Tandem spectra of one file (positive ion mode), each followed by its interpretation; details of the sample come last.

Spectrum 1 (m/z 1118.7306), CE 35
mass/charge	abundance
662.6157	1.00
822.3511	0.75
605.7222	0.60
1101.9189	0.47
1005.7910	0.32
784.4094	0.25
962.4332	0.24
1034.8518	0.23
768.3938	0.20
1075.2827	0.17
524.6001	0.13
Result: Tentative composition C60H96N9O11+. This ion alone may not settle the call. Some main peaks are unassigned, so the spectrum may be mixed. It comes off at 2498 s.

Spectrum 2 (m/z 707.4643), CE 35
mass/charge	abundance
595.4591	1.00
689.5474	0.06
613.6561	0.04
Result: Tentative composition C38H69NaO8P+. This ion alone may not settle the call. It comes off at 2499 s.

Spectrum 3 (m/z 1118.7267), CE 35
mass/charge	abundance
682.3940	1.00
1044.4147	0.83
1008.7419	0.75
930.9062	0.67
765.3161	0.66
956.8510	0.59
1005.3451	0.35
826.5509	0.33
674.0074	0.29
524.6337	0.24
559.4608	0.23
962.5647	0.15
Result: Tentative composition C60H96N9O11+. This ion alone may not settle the call. Some main peaks are unassigned, so the spectrum may be mixed. It comes off at 2499 s.

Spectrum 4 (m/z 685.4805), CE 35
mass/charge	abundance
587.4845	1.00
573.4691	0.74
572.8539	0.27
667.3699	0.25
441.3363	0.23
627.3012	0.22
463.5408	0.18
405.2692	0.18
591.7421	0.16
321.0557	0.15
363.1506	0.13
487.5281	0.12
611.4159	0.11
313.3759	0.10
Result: Tentative composition C38H70O8P+. A better scan would help confirm this. It comes off at 2501 s.

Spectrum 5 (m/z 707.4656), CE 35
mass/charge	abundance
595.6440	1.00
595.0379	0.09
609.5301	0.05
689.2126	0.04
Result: Tentative composition C38H69NaO8P+. This ion alone may not settle the call. Some main peaks are unassigned, so the spectrum may be mixed. It comes off at 2501 s.

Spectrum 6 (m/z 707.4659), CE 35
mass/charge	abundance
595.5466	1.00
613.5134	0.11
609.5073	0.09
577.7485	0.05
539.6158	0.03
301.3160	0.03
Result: Tentative composition C38H69NaO8P+. This ion alone may not settle the call. Some main peaks are unassigned, so the spectrum may be mixed. It comes off at 2503 s.

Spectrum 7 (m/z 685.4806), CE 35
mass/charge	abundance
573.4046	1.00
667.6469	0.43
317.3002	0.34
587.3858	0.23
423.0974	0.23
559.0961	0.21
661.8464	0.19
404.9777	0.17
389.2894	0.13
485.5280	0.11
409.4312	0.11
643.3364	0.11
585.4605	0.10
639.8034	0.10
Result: Tentative composition C38H70O8P+. A better scan would help confirm this. Some main peaks are unassigned, so the spectrum may be mixed. It comes off at 2503 s.

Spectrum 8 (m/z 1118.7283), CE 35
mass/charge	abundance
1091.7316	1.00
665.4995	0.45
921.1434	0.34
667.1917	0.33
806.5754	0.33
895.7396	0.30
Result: Tentative composition C60H96N9O11+. This ion alone may not settle the call. It comes off at 2504 s.

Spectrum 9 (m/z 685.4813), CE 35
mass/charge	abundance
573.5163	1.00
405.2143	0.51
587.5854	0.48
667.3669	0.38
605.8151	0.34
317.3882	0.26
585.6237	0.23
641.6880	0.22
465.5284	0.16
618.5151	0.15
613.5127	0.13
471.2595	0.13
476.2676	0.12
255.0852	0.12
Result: Tentative composition C38H70O8P+. A better scan would help confirm this. Some main peaks are unassigned, so the spectrum may be mixed. It comes off at 2505 s.

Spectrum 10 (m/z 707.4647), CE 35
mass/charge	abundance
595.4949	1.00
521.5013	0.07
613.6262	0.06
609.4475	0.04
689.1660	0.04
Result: Tentative composition C38H69NaO8P+. This ion alone may not settle the call. It comes off at 2505 s.

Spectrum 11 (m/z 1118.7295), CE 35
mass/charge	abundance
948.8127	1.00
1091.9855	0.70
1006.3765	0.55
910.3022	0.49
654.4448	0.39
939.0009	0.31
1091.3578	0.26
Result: Tentative composition C60H96N9O11+. This ion alone may not settle the call. Some main peaks are unassigned, so the spectrum may be mixed. It comes off at 2506 s.

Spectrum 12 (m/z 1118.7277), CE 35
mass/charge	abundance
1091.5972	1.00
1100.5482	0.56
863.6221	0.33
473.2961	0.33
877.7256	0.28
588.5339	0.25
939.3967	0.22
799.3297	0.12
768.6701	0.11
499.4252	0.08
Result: Tentative composition C60H96N9O11+. This ion alone may not settle the call. Some main peaks are unassigned, so the spectrum may be mixed. It comes off at 2507 s.

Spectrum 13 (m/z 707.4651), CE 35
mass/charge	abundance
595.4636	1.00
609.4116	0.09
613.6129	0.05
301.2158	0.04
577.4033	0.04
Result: A weak lead: PA 35:3, C38H69O8P, [M+Na]+. This ion alone may not settle the call. Confidence 0.66. It comes off at 2507 s.

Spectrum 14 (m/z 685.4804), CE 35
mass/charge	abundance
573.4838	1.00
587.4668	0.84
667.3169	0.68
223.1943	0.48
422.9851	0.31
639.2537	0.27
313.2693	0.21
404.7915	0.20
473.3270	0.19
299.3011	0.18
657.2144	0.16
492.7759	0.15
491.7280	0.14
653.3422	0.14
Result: Tentative composition C38H70O8P+. A better scan would help confirm this. Some main peaks are unassigned, so the spectrum may be mixed. It comes off at 2507 s.

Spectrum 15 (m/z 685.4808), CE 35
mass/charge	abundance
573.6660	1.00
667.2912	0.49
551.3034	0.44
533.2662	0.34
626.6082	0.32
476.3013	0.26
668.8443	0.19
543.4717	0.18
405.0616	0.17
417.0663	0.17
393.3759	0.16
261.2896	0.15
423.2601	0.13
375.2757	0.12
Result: Tentative composition C38H70O8P+. A better scan would help confirm this. Some main peaks are unassigned, so the spectrum may be mixed. It comes off at 2509 s.

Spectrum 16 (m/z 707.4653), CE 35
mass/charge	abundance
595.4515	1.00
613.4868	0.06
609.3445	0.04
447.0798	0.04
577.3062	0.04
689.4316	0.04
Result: A weak lead: PA 35:3, C38H69O8P, [M+Na]+. This ion alone may not settle the call. Confidence 0.66. It comes off at 2509 s.

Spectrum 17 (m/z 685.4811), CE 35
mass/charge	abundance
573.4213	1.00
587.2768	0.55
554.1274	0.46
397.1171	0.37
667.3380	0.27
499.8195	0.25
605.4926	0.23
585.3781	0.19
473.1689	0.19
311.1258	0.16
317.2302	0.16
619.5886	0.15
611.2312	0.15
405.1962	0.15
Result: Tentative composition C38H70O8P+. A better scan would help confirm this. Some main peaks are unassigned, so the spectrum may be mixed. It comes off at 2511 s.

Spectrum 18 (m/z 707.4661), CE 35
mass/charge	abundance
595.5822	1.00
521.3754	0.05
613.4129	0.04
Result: Tentative composition C38H69NaO8P+. This ion alone may not settle the call. Some main peaks are unassigned, so the spectrum may be mixed. It comes off at 2511 s.

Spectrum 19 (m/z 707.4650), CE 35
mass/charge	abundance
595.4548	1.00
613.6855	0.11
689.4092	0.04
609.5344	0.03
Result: Tentative composition C38H69NaO8P+. This ion alone may not settle the call. It comes off at 2513 s.

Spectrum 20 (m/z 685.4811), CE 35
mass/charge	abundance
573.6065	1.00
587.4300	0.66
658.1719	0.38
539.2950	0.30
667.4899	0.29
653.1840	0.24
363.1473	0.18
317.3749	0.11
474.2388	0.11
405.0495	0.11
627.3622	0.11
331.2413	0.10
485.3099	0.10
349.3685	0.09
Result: Tentative composition C38H70O8P+. A better scan would help confirm this. Some main peaks are unassigned, so the spectrum may be mixed. It comes off at 2513 s.

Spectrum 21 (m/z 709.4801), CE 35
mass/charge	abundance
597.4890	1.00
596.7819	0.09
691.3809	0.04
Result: Tentative composition C40H70O8P+. Confidence 0.55. It comes off at 2513 s.
Structure candidates for C40H69O8P [M+H]+, most likely first: CCC=CCC=CCC=CCC=CCCCCCCCCC(=O)OC(COC(=O)CCCCCCCC=CCCCC)COP(=O)(O)OC (16%) | CCC=CCC=CCC=CCCCCCCCCCC(=O)OC(COC(=O)CCCCCCCC=CCC=CCCC)COP(=O)(O)OC (7%) | CCC=CCC=CCC=CCCCCCC(=O)OC(COC(=O)CCCCCCCCCC=CCC=CCCCCC)COP(=O)(O)OC (6%) | CCC=CCC=CCC=CCCCCCCCC(=O)OC(COC(=O)CCCCCCCC=CCC=CCCCCC)COP(=O)(O)OC (6%) | CCC=CCC=CCC=CCC=CCCCCCCC(=O)OC(COC(=O)CCCCCCCC=CCCCCCC)COP(=O)(O)OC (5%) | something else (60%)
Peaks: 597.4890: C39H65O4+

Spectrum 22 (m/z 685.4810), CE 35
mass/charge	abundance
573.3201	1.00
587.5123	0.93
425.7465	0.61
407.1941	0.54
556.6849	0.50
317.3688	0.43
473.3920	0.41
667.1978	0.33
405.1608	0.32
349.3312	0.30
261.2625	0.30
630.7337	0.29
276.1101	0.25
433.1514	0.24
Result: Tentative composition C38H70O8P+. A better scan would help confirm this. Some main peaks are unassigned, so the spectrum may be mixed. It comes off at 2515 s.

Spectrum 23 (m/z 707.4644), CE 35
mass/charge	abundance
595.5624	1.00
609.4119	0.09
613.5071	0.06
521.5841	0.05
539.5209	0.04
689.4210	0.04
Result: Tentative composition C38H69NaO8P+. This ion alone may not settle the call. Some main peaks are unassigned, so the spectrum may be mixed. It comes off at 2521 s.

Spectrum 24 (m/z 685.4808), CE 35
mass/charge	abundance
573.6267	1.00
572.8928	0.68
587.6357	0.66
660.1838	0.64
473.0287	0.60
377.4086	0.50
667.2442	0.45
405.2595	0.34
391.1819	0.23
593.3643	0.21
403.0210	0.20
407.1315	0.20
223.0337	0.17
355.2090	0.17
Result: Tentative composition C38H70O8P+. A better scan would help confirm this. Some main peaks are unassigned, so the spectrum may be mixed. It comes off at 2523 s.

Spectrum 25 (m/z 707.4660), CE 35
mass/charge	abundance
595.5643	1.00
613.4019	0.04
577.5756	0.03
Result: Tentative composition C38H69NaO8P+. This ion alone may not settle the call. Some main peaks are unassigned, so the spectrum may be mixed. It comes off at 2523 s.

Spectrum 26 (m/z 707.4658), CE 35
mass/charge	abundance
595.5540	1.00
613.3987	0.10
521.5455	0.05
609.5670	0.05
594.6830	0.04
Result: Tentative composition C38H69NaO8P+. This ion alone may not settle the call. Some main peaks are unassigned, so the spectrum may be mixed. It comes off at 2525 s.

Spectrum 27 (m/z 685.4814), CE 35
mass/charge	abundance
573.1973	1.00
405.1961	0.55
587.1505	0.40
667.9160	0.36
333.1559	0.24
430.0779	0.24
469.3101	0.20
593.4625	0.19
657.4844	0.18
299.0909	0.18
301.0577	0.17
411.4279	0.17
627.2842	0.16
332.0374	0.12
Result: Tentative composition C38H70O8P+. A better scan would help confirm this. Some main peaks are unassigned, so the spectrum may be mixed. It comes off at 2525 s.

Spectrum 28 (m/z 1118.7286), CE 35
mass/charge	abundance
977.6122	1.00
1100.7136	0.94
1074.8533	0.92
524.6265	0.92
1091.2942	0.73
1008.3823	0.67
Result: Tentative composition C60H96N9O11+. This ion alone may not settle the call. Some main peaks are unassigned, so the spectrum may be mixed. It comes off at 2526 s.

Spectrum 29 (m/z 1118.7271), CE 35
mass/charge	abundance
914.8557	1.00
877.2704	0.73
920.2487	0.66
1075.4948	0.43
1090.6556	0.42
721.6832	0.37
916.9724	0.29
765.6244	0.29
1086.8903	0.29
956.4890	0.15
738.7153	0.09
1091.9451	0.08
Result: Tentative composition C60H96N9O11+. This ion alone may not settle the call. Some main peaks are unassigned, so the spectrum may be mixed. It comes off at 2527 s.

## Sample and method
Study organism: Brassica oleracea var. capitata
MS platform: LTQ-FT (Thermo Fisher Scientific)
Sample metadata: organism: Brassica oleracea var. capitata; tissue: leaf; cultivar: Satsukiou
Dataset: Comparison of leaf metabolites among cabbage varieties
